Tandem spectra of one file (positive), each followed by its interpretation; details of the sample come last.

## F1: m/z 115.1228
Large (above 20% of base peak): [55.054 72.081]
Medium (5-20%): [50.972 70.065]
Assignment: Likely formula C6H14N2 ([M+H]+, ion C6H15N2+). (p = 0.74). RT 8.4 min. Collision energy 50.
Peaks: m/z 55.054 C4H7+ | m/z 70.065 C4H8N+ | m/z 72.081 C4H10N+
Structure candidates for C6H14N2 [M+H]+, most likely first: 0.05 2,4,5-trimethylimidazolidine, CC1NC(C)C(C)N1 | 0.04 2-methyl-1,3-diazepane, CC1NCCCCN1 | 0.04 N'-ethenylbutane-1,4-diamine, C=CNCCCCN | 0.03 2-(aziridin-1-yl)-2-methylpropan-1-amine, CC(C)(CN)N1CC1 | 0.84 none of these

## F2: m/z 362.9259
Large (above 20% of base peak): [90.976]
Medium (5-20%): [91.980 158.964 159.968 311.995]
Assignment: Likely inorganic or metal-containing ion. (p = 0.80). RT 8.5 min. Collision energy 50.

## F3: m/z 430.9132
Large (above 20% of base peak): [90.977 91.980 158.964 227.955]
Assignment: Likely inorganic or metal-containing ion. (p = 0.80). RT 8.5 min. Collision energy 50.

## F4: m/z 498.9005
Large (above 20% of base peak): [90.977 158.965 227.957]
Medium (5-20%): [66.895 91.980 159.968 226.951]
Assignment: Likely inorganic or metal-containing ion. (p = 0.80). RT 8.5 min. Collision energy 50.

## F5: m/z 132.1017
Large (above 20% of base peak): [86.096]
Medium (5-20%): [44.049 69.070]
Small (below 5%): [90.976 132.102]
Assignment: Likely Leucine, CC(C)CC(N)C(=O)O or a close isomer (C6H13NO2, [M+H]+). Likely class: Carboxylic acids and derivatives. (p = 0.82). RT 8.5 min. Collision energy 50.
Peaks: m/z 44.049 C2H6N+ | m/z 69.070 C5H9+ | m/z 86.096 C5H12N+ | m/z 132.102 C6H14NO2+ precursor
Structure candidates for C6H13NO2 [M+H]+, most likely first: 0.82 Leucine, CC(C)CC(N)C(=O)O | 0.18 none of these

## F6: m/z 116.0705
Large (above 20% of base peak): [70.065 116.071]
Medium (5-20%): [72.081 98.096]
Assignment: Likely formula C5H9NO2 ([M+H]+, ion C5H10NO2+). Likely class: Carboxylic acids and derivatives. (p = 0.78). RT 8.5 min. Collision energy 50.
Peaks: m/z 70.065 C4H8N+ | m/z 72.081 C4H10N+ | m/z 116.071 C5H10NO2+ precursor
Structure candidates for C5H9NO2 [M+H]+, most likely first: 0.36 Proline, O=C(O)C1CCCN1 | 0.04 Allylglycine, C=CCC(N)C(=O)O | 0.60 none of these

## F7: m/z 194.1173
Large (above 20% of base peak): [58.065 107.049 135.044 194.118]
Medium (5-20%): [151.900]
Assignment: [M]+ of C11H16NO2; best candidate, uncertain: (4-carboxyphenyl)methyl-trimethylazanium, C[N+](C)(C)Cc1ccc(C(=O)O)cc1. (p = 0.57). RT 8.5 min. Collision energy 50.
Peaks: m/z 58.065 C3H8N+ | m/z 107.049 C7H7O+ | m/z 135.044 C8H7O2+ | m/z 194.118 C11H16NO2+ precursor
Structure candidates for C11H16NO2 [M]+, most likely first: 0.57 (4-carboxyphenyl)methyl-trimethylazanium, C[N+](C)(C)Cc1ccc(C(=O)O)cc1 | 0.06 (3-carboxyphenyl)methyl-trimethylazanium, C[N+](C)(C)Cc1cccc(C(=O)O)c1 | 0.37 none of these

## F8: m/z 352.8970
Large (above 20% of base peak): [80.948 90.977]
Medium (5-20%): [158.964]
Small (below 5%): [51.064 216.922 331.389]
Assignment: Likely inorganic or metal-containing ion. (p = 0.80). RT 8.5 min. Collision energy 50.

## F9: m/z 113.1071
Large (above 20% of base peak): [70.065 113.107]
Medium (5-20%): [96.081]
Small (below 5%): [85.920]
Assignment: Likely formula C6H12N2 ([M+H]+, ion C6H13N2+). (p = 0.79). RT 8.5 min. Collision energy 50.
Peaks: m/z 70.065 C4H8N+ | m/z 96.081 C6H10N+ | m/z 113.107 C6H13N2+ precursor

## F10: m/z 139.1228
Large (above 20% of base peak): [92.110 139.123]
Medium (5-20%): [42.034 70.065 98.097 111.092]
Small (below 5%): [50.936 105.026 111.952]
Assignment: The ion is C8H15N2+. RT 8.5 min. Collision energy 50.

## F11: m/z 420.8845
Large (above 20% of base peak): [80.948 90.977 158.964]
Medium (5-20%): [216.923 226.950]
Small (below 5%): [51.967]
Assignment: Likely inorganic or metal-containing ion. (p = 0.80). RT 8.5 min. Collision energy 50.

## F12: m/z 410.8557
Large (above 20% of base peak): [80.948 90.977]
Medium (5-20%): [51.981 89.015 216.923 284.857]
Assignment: Likely inorganic or metal-containing ion. (p = 0.80). RT 8.5 min. Collision energy 50.

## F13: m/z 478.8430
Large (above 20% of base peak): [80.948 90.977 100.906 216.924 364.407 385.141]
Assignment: Likely inorganic or metal-containing ion. (p = 0.80). RT 8.5 min. Collision energy 50.

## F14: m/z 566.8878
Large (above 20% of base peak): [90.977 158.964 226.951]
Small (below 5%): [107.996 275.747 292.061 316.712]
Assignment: Likely inorganic or metal-containing ion. (p = 0.80). RT 8.6 min. Collision energy 50.

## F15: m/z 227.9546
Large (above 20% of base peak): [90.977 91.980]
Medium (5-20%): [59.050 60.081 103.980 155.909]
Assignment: Likely inorganic or metal-containing ion. (p = 0.80). RT 8.6 min. Collision energy 50.

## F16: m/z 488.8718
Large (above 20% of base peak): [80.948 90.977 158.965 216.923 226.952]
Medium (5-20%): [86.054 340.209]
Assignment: Likely inorganic or metal-containing ion. (p = 0.80). RT 8.6 min. Collision energy 50.

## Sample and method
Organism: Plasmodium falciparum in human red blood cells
Acquired on: Thermo Orbitrap Exploris 240
Material: red blood cells
Time: 8 h
Strain: PfD7-GFP
Health: infected
Treatment: vehicle (DMSO)
Sample: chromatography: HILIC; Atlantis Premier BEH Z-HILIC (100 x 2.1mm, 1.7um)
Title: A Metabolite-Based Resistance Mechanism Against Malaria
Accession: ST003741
